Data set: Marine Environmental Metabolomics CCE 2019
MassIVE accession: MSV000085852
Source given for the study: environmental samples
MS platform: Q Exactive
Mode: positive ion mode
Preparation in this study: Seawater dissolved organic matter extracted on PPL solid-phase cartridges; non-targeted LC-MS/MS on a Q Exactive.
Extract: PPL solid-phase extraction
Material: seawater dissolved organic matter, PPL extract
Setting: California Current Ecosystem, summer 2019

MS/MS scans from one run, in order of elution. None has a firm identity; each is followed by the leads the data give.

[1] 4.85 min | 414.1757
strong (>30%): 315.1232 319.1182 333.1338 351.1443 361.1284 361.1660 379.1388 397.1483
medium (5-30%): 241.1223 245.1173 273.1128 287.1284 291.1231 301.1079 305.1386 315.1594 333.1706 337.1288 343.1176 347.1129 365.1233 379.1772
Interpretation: Ion C19H28NO9+, likely [M+NH4]+ of C19H24O9; structure open.
Peak formulas, by exact mass: 245.1173: C15H17O3+; 273.1128: C16H17O4+; 287.1284: C17H19O4+; 291.1231: C16H19O5+; 301.1079: C17H17O5+; 305.1386: C17H21O5+; 315.1232: C18H19O5+; 319.1182: C17H19O6+; 333.1338: C18H21O6+; 337.1288: C17H21O7+; 347.1129: C18H19O7+; 351.1443: C18H23O7+

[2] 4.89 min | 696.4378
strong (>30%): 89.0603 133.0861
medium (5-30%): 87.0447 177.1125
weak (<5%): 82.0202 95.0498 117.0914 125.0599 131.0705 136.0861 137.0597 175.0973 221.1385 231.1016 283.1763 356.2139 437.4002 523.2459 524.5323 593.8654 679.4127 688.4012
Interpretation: [M+NH4]+ of C30H62O16, probably HO-PEG15-OH, OCCOCCOCCOCCOCCOCCOCCOCCOCCOCCOCCOCCOCCOCCOCCO. Class: Organooxygen compounds.
Chance of each structure for C30H62O16 [M+NH4]+: HO-PEG15-OH, OCCOCCOCCOCCOCCOCCOCCOCCOCCOCCOCCOCCOCCOCCOCCO 0.89; something else 0.11
Peak formulas, by exact mass: 87.0447: C4H7O2+; 89.0603: C4H9O2+; 133.0861: C6H13O3+; 177.1125: C8H17O4+

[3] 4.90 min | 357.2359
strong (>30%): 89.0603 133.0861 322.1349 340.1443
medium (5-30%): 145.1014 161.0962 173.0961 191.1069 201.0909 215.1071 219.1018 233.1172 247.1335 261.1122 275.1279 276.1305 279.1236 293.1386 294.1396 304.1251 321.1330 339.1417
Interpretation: By mass alone: 145.1014 C11H13+, 133.0861 C6H13O3+, 89.0603 C4H9O2+. Commonly read as 133.0861 (polyethylene glycol unit), 89.0603 (polyethylene glycol unit), though other structures fit. No formula scored well. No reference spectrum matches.

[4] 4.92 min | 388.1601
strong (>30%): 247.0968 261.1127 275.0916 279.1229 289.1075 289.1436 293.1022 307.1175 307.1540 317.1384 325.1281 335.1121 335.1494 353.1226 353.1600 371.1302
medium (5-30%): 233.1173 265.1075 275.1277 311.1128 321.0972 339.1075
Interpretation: Ion C17H26NO9+, likely [M+NH4]+ of C17H22O9; structure open.

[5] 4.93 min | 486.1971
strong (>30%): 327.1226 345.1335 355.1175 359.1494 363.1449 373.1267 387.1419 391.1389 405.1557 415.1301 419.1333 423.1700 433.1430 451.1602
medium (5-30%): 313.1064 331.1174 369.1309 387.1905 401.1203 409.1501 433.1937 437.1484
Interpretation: Composition C22H32NO11+; not identified further.

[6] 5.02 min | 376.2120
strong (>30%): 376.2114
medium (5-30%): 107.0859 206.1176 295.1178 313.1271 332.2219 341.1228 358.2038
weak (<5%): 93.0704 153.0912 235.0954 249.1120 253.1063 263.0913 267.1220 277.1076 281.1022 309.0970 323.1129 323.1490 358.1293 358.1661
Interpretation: Composition C21H30NO5+; not identified further. This scan alone may not settle the call.

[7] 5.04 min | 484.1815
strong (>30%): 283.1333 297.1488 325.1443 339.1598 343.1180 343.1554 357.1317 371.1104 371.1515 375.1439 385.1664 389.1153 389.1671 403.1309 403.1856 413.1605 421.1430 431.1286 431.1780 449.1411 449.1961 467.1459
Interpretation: Tentative composition C22H30NO11+. This scan alone may not settle the call.

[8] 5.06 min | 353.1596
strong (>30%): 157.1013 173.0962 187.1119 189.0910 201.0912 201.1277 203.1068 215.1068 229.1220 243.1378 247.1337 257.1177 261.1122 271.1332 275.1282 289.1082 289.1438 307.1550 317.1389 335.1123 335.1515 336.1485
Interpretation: Mass differences fit H2O to 335.1515, 2 H2O to 317.1389, CH2O2 to 307.1550, CH2O2 + H2O to 289.1438. By mass alone: 157.1013 C12H13+. No formula scored well. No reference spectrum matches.
